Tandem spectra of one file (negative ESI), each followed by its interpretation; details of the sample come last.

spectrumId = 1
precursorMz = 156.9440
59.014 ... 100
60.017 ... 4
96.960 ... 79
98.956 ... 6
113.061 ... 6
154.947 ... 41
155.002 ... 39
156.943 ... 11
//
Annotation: No formula scored well. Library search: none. The spectrum may be mixed. Eluted at 0.7 min. CE 30.

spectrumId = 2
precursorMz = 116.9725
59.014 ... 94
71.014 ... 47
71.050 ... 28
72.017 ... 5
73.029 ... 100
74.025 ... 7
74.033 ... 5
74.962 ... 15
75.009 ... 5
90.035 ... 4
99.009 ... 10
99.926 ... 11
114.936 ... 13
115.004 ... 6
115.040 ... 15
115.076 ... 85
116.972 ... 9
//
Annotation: Neutral losses: C2H2O to 74.962. No formula scored well. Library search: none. Eluted at 0.8 min. CE 30.

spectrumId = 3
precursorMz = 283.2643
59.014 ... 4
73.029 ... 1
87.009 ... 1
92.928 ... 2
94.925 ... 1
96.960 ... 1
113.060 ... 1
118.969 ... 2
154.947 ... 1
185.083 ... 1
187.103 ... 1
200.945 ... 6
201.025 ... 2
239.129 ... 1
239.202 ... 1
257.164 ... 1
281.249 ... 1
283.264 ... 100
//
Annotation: Ion C18H35O2-, likely [M-H]- of C18H36O2; structure open. Eluted at 0.8 min. CE 30.

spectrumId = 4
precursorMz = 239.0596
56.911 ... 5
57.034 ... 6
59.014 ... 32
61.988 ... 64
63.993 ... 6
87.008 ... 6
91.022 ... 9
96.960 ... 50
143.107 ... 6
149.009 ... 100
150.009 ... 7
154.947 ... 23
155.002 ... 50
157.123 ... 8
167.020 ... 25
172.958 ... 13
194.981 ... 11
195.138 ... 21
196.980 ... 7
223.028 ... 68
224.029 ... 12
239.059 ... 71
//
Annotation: By mass alone: 143.107 C8H15O2-, 87.008 C3H3O3-, 59.014 C2H3O2-, 57.034 C3H5O-. No formula scored well. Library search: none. Eluted at 0.7 min. CE 30.

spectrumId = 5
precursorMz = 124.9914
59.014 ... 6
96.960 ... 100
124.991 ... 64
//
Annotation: Neutral losses: C2H4 to 96.960. Likely Ethyl sulfate, CCOS(=O)(=O)O (C2H6O4S, [M-H]-). Eluted at 0.8 min. CE 30.
Possible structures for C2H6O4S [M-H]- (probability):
- Ethyl sulfate, CCOS(=O)(=O)O: 88%
- something else: 12%

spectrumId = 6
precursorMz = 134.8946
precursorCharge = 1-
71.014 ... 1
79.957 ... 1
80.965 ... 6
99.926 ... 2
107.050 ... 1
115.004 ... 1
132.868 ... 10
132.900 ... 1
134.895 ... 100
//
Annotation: Likely inorganic or metal-containing ion. Eluted at 0.8 min. CE 30.

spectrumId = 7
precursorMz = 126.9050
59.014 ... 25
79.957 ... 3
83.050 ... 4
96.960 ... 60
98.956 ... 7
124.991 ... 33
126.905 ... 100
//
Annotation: No formula scored well. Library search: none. The spectrum may be mixed. Eluted at 0.8 min. CE 30.

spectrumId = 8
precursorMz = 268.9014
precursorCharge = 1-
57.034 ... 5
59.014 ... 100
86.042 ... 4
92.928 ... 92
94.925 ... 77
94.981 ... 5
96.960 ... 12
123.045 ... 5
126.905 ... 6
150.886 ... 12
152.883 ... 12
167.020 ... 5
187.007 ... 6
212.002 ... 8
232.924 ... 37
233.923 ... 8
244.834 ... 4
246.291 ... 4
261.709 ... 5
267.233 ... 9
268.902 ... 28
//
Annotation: Likely inorganic or metal-containing ion. Eluted at 0.7 min. CE 30.

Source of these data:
Organism or sample type: Homo sapiens
Mass spectrometer: Thermo Q Exactive Orbitrap
Treatment: placebo
Material: blood serum
Clinical group: healthy control
Sample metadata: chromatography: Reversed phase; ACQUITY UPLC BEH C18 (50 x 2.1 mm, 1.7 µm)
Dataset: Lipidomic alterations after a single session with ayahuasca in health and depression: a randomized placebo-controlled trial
